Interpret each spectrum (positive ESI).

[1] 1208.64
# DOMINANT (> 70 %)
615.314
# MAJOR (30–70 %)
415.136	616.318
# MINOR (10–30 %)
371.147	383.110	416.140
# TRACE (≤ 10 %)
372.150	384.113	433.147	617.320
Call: Best ion formula, uncertain: C66H88N8NaO12+. What was isolated is the M+1 isotope of that ion. Elutes at 6.8 min.

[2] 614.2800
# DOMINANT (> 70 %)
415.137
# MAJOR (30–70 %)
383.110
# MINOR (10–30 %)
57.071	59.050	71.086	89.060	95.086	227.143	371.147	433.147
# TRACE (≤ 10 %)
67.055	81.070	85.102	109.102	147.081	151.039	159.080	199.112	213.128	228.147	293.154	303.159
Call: Low-mass fragments fit 109.102 C8H13+, 95.086 C7H11+, 89.060 C4H9O2+, 81.070 C6H9+. Formula: undetermined. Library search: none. Elutes at 6.8 min.

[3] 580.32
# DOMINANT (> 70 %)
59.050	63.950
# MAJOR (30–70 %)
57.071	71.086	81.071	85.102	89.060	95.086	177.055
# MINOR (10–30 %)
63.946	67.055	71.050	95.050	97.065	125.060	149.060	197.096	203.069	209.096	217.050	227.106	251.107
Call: Low-mass fragments fit 125.060 C7H9O2+, 97.065 C6H9O+, 95.086 C7H11+, 85.102 C6H13+. Formula: undetermined. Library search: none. Elutes at 6.8 min.

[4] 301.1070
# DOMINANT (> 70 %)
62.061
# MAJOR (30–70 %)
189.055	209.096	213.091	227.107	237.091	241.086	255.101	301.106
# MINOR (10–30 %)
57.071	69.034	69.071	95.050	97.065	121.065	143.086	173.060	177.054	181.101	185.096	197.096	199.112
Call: Low-mass fragments fit 143.086 C11H11+, 121.065 C8H9O+, 97.065 C6H9O+, 95.050 C6H7O+. Formula: undetermined. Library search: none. Elutes at 6.9 min.

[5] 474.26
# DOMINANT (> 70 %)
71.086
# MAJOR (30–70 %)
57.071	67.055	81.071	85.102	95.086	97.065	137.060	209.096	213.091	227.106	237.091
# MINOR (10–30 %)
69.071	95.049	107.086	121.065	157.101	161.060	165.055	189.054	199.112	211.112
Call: Low-mass fragments fit 157.101 C12H13+, 121.065 C8H9O+, 107.086 C8H11+, 97.065 C6H9O+, 95.086 C7H11+, 95.049 C6H7O+, 85.102 C6H13+. Formula: undetermined. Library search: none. Elutes at 6.9 min.

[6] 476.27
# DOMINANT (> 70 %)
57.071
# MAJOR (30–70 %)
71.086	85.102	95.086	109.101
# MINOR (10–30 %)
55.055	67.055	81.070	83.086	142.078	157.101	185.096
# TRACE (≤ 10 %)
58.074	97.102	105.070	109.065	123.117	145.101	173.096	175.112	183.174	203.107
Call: Low-mass fragments fit 157.101 C12H13+, 145.101 C11H13+, 123.117 C9H15+, 109.101 C8H13+, 109.065 C7H9O+, 105.070 C8H9+, 97.102 C7H13+, 95.086 C7H11+, 85.102 C6H13+, 83.086 C6H11+, 81.070 C6H9+. Formula: undetermined. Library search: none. Elutes at 6.9 min.

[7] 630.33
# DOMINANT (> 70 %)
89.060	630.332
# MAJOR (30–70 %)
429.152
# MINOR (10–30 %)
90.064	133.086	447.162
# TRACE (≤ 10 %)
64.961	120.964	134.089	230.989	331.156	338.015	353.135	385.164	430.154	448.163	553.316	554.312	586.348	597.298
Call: Low-mass fragments fit 133.086 C6H13O3+, 89.060 C4H9O2+. Commonly read as 133.086 (polyethylene glycol unit), 89.060 (polyethylene glycol unit), though other structures fit. Formula: undetermined. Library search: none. Elutes at 7.4 min.

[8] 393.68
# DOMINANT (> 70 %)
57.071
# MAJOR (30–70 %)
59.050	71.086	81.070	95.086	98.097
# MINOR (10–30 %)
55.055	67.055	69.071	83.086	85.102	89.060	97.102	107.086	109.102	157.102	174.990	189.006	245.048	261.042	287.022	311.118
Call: Low-mass fragments fit 157.102 C12H13+, 109.102 C8H13+, 107.086 C8H11+, 98.097 C6H12N+, 97.102 C7H13+, 89.060 C4H9O2+, 85.102 C6H13+, 81.070 C6H9+. Commonly read as 89.060 (polyethylene glycol unit), though other structures fit. Formula: undetermined. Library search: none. Elutes at 7.4 min.

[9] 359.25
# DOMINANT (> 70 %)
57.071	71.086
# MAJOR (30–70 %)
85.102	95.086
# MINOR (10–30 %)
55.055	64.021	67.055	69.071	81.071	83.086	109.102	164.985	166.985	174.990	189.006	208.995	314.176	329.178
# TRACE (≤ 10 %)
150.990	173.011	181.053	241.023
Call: Formula: undetermined. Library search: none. Elutes at 7.4 min.

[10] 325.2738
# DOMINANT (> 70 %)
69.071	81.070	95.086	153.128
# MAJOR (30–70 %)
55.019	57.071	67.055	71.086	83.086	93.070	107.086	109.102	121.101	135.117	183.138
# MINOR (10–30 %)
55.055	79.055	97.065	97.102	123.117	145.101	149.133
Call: Low-mass fragments fit 153.128 C10H17O+, 149.133 C11H17+, 135.117 C10H15+, 123.117 C9H15+, 121.101 C9H13+, 109.102 C8H13+, 107.086 C8H11+, 97.102 C7H13+, 97.065 C6H9O+, 95.086 C7H11+, 93.070 C7H9+, 83.086 C6H11+, 81.070 C6H9+. Formula: undetermined. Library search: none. Elutes at 7.5 min.

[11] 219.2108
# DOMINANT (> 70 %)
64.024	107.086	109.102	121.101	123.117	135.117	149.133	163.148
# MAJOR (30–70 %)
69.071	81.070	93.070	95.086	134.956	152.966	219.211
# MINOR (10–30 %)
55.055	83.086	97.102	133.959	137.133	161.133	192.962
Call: Low-mass fragments fit 163.148 C12H19+, 161.133 C12H17+, 149.133 C11H17+, 137.133 C10H17+, 135.117 C10H15+, 123.117 C9H15+, 121.101 C9H13+, 109.102 C8H13+, 107.086 C8H11+, 97.102 C7H13+, 95.086 C7H11+, 93.070 C7H9+, 83.086 C6H11+, 81.070 C6H9+. Formula: undetermined. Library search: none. Elutes at 7.5 min.

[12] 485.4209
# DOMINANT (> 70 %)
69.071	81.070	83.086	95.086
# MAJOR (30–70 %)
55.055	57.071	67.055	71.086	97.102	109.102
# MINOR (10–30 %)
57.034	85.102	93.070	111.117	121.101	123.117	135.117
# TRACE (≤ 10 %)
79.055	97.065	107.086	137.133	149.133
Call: Low-mass fragments fit 149.133 C11H17+, 137.133 C10H17+, 135.117 C10H15+, 123.117 C9H15+, 121.101 C9H13+, 111.117 C8H15+, 109.102 C8H13+, 107.086 C8H11+, 97.102 C7H13+, 97.065 C6H9O+, 95.086 C7H11+, 93.070 C7H9+, 85.102 C6H13+, 83.086 C6H11+, 81.070 C6H9+, 79.055 C6H7+. Formula: undetermined. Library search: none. Elutes at 7.5 min.

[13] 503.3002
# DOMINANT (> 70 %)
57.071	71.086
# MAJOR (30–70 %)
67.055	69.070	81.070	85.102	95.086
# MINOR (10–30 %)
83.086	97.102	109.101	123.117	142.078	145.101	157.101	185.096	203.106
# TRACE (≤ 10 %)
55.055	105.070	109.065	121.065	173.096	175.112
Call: Low-mass fragments fit 157.101 C12H13+, 145.101 C11H13+, 123.117 C9H15+, 121.065 C8H9O+, 109.101 C8H13+, 109.065 C7H9O+, 105.070 C8H9+, 97.102 C7H13+, 95.086 C7H11+, 85.102 C6H13+, 83.086 C6H11+, 81.070 C6H9+, 71.086 C5H11+, 69.070 C5H9+, 67.055 C5H7+. Formula: undetermined. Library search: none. Elutes at 7.6 min.

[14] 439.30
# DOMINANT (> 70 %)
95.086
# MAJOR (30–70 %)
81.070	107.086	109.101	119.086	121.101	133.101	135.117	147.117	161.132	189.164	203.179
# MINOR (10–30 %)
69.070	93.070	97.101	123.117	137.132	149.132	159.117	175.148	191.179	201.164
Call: Low-mass fragments fit 161.132 C12H17+, 159.117 C12H15+, 149.132 C11H17+, 147.117 C11H15+, 137.132 C10H17+, 135.117 C10H15+, 133.101 C10H13+, 123.117 C9H15+, 121.101 C9H13+, 119.086 C9H11+, 109.101 C8H13+, 107.086 C8H11+, 97.101 C7H13+, 95.086 C7H11+, 93.070 C7H9+, 81.070 C6H9+, 69.070 C5H9+. Formula: undetermined. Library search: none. Elutes at 7.6 min.

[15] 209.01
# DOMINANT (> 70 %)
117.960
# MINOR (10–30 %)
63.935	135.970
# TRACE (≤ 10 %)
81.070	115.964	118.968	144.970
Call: Likely inorganic or metal-containing ion. Elutes at 7.6 min.

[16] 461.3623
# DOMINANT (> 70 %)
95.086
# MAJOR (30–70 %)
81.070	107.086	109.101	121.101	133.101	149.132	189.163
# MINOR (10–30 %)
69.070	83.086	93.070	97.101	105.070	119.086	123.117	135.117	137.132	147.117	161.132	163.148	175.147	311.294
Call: Low-mass fragments fit 149.132 C11H17+, 147.117 C11H15+, 137.132 C10H17+, 135.117 C10H15+, 133.101 C10H13+, 123.117 C9H15+, 121.101 C9H13+, 119.086 C9H11+, 109.101 C8H13+, 107.086 C8H11+, 105.070 C8H9+, 97.101 C7H13+, 95.086 C7H11+, 93.070 C7H9+, 83.086 C6H11+, 81.070 C6H9+, 69.070 C5H9+. Formula: undetermined. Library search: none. Elutes at 7.7 min.

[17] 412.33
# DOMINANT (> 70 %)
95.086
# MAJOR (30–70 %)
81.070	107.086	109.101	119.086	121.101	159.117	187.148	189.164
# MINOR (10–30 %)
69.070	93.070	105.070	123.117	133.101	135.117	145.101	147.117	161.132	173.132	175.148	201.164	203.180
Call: Best ion formula, uncertain: C28H43O2+. What was isolated is the M+1 isotope of that ion. Elutes at 7.7 min.

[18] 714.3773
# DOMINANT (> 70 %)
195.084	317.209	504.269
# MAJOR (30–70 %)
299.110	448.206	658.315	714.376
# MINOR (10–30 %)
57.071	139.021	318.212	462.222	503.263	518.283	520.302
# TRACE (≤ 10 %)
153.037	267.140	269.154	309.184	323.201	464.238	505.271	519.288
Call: Formula: undetermined. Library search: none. Elutes at 8.4 min.

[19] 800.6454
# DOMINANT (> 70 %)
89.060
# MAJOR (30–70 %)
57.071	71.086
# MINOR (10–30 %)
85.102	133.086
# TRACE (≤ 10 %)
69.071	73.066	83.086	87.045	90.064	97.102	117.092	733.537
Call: Low-mass fragments fit 133.086 C6H13O3+, 97.102 C7H13+. Commonly read as 133.086 (polyethylene glycol unit), though other structures fit. Formula: undetermined. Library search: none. Elutes at 8.6 min.

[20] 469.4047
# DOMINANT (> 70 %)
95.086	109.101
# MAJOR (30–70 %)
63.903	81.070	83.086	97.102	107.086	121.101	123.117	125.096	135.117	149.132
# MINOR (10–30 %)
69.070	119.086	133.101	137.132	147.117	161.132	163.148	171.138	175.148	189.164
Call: Low-mass fragments fit 171.138 C10H19O2+, 163.148 C12H19+, 161.132 C12H17+, 149.132 C11H17+, 147.117 C11H15+, 137.132 C10H17+, 135.117 C10H15+, 133.101 C10H13+, 125.096 C8H13O+, 123.117 C9H15+, 121.101 C9H13+, 119.086 C9H11+, 109.101 C8H13+, 107.086 C8H11+, 97.102 C7H13+, 95.086 C7H11+, 83.086 C6H11+, 81.070 C6H9+, 69.070 C5H9+. Formula: undetermined. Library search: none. Elutes at 9.1 min.

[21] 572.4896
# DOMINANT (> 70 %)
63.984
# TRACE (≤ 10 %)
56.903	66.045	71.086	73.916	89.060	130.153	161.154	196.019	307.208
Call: Low-mass fragments fit 161.154 C9H21O2+, 89.060 C4H9O2+. Formula: undetermined. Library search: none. Elutes at 9.5 min.

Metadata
Sample origin: Euphorbiaceae
Acquired on: Q-Exactive Plus
Preparation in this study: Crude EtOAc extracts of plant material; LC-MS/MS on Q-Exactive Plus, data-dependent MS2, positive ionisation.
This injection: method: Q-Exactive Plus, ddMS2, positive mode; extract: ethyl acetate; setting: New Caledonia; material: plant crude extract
Study: New Caledonian Euphorbiaceae part2
